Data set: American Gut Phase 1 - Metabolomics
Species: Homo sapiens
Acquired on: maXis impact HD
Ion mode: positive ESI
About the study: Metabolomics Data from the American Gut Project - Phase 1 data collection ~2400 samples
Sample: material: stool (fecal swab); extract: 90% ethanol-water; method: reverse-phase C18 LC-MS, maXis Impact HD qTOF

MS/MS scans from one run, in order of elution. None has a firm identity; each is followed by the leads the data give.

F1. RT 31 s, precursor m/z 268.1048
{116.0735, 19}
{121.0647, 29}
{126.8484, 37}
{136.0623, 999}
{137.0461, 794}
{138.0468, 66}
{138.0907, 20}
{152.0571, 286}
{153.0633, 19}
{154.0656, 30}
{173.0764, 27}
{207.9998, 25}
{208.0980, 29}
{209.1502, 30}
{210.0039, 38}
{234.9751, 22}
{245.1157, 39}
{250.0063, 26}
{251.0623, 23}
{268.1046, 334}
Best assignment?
Tentatively Adenosine, Nc1ncnc2c1ncn2C1OC(CO)C(O)C1O (C10H13N5O4, [M+H]+). Class: Purine nucleosides. (p = 0.63).
Candidates for C10H13N5O4 [M+H]+, with the chance of each: Adenosine, Nc1ncnc2c1ncn2C1OC(CO)C(O)C1O (63%) | 2'-Deoxyguanosine, N=c1nc(O)c2ncn(C3CC(O)C(CO)O3)c2[nH]1 (3%) | other (34%)
Peak formulas, by exact mass: 136.0623 C5H6N5+ (loss of C5H8O4) | 137.0461 C5H5N4O+ (loss of C5H9NO3) | 152.0571 C5H6N5O+ (loss of C5H8O3) | 268.1046 C10H14N5O4+ (precursor)

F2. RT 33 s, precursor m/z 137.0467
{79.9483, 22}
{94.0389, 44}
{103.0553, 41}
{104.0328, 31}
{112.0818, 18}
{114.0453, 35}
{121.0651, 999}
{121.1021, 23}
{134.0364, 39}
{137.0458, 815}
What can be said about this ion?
Tentative composition C5H5N4O+. A better scan would help confirm this. Much of the strong signal is not assigned to this ion.

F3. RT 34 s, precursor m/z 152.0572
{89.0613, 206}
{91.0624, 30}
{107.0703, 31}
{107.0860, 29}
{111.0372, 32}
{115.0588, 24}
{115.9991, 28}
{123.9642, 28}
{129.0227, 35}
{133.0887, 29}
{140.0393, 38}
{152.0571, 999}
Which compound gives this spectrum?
Composition C5H6N5O+; not identified further. A better scan would help confirm this.

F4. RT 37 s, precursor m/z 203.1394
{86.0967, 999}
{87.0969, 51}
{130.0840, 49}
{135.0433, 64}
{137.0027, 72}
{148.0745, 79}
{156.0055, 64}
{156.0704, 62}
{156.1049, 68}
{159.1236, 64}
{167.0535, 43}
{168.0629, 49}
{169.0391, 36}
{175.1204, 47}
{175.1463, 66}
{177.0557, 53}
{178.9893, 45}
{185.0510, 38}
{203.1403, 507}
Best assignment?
Tentative composition C9H19N2O3+. (p = 0.82).
Candidates for C9H18N2O3 [M+H]+, with the chance of each: Leu-ala, CC(C)CC(N)C(=O)NC(C)C(=O)O (11%) | Ala-Ile, CCC(C)C(NC(=O)C(C)N)C(=O)O (6%) | Ala-Leu, CC(C)CC(NC(=O)C(C)N)C(=O)O (5%) | other (78%)
Peak formulas, by exact mass: 86.0967 C5H12N+ (loss of C4H7NO3) | 203.1403 C9H19N2O3+ (precursor)

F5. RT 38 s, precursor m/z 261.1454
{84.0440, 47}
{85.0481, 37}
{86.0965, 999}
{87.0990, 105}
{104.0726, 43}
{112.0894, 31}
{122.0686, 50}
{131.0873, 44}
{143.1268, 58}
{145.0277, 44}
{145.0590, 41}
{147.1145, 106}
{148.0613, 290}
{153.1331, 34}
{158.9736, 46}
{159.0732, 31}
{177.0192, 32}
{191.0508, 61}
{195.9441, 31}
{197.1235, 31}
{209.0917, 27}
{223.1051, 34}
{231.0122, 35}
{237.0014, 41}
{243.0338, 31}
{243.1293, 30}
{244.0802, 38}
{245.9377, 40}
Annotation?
Small ions: 86.0965 C5H12N+. Formula candidates: C11H21N2O5+ (36% of fragment height). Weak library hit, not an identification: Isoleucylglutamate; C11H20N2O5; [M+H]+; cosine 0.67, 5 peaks.

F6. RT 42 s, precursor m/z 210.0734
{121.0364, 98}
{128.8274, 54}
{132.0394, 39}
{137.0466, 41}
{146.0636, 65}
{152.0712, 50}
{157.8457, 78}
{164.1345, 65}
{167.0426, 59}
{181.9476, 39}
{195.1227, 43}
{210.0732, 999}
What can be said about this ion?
Tentative composition C8H13NNaO4+. Another ion of the same compound would help confirm this.

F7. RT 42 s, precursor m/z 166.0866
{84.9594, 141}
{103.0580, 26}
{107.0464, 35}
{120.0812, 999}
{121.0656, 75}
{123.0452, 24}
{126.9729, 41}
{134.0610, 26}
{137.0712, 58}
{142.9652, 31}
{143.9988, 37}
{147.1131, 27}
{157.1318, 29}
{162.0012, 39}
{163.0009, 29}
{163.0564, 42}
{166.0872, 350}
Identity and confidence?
Likely Phenylalanine, NC(Cc1ccccc1)C(=O)O (C9H11NO2, [M+H]+). A better scan would help confirm this. (p = 0.78).
Candidates for C9H11NO2 [M+H]+, with the chance of each: Phenylalanine, NC(Cc1ccccc1)C(=O)O (78%) | other (22%)
Peak formulas, by exact mass: 120.0812 C8H10N+ phenylalanine immonium | 121.0656 C8H9O+ (loss of CH3NO) | 166.0872 C9H12NO2+ (precursor)

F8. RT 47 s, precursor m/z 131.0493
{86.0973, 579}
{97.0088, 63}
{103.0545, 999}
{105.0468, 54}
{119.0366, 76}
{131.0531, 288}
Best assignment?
Precursor loses CO to 103.0545. Small ions: 103.0545 C8H7+. No confident formula. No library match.

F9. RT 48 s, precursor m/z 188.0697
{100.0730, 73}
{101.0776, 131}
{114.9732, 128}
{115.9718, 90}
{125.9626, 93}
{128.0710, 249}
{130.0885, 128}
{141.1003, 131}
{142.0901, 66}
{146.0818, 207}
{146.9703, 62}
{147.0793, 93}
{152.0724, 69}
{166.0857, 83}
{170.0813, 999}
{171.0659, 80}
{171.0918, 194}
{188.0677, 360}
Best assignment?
No confident formula. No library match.

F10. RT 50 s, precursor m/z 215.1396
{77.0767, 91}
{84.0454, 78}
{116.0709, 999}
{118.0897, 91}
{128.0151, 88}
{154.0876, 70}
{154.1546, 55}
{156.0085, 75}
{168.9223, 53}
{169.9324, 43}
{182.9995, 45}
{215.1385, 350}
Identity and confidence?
Ion C10H19N2O3+, likely [M+H]+ of C10H18N2O3; structure open. (p = 0.71).
Candidates for C10H18N2O3 [M+H]+, with the chance of each: Valylproline, CC(C)C(N)C(=O)N1CCCC1C(=O)O (12%) | other (88%)
Peak formulas, by exact mass: 84.0454 C4H6NO+ (loss of C6H13NO2) | 116.0709 C5H10NO2+ (loss of C5H9NO) | 154.0876 C8H12NO2+ (loss of C2H7NO) | 215.1385 C10H19N2O3+ (precursor)

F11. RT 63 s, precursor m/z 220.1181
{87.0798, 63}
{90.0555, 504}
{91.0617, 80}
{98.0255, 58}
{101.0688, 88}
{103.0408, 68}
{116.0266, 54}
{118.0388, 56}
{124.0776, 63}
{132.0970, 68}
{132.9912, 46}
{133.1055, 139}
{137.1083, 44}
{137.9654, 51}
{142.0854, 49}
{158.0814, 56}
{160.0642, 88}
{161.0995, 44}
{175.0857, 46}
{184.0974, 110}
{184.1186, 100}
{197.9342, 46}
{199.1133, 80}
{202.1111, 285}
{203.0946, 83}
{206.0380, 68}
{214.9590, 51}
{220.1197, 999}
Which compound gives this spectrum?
Tentatively pantothenic acid, CC(C)(CO)C(O)C(=O)NCCC(=O)O (C9H17NO5, [M+H]+).

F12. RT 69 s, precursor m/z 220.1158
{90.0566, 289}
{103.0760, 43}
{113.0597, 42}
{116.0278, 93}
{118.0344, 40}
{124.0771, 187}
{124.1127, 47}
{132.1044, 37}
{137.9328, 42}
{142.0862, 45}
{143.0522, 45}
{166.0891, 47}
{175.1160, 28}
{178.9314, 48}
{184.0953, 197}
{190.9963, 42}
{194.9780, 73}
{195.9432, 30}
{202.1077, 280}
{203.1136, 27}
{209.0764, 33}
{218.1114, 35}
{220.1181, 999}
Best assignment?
Precursor loses 2 H2O to 184.0953. No confident formula. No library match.

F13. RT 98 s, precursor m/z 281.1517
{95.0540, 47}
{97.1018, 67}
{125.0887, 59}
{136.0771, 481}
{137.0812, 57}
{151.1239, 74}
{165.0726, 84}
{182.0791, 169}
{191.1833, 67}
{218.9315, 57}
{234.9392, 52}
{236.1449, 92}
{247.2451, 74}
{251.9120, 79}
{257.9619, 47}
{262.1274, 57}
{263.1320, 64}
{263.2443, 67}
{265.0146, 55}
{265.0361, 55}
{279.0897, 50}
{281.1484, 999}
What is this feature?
Small ions: 151.1239 C9H15N2+, 97.1018 C7H13+. No confident formula. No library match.

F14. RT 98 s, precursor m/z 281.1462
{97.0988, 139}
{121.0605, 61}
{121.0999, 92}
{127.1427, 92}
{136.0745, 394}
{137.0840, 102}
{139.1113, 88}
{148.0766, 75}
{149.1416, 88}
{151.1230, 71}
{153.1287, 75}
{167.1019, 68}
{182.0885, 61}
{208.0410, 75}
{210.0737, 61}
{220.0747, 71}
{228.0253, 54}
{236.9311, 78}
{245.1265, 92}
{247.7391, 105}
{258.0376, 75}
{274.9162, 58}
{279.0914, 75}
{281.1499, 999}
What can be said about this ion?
Precursor loses 2 H2O to 245.1265. Small ions: 151.1230 C9H15N2+. No confident formula. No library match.

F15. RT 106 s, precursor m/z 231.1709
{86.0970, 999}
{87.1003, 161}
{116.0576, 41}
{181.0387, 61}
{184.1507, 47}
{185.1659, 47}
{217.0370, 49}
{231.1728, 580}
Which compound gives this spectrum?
Formula candidates: C11H23N2O3+ (49% of fragment height). The first would be C11H22N2O3 as [M+H]+. If C11H23N2O3+: fragment formulas: 185.1659 C10H21N2O+, 86.0970 C5H12N+. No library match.
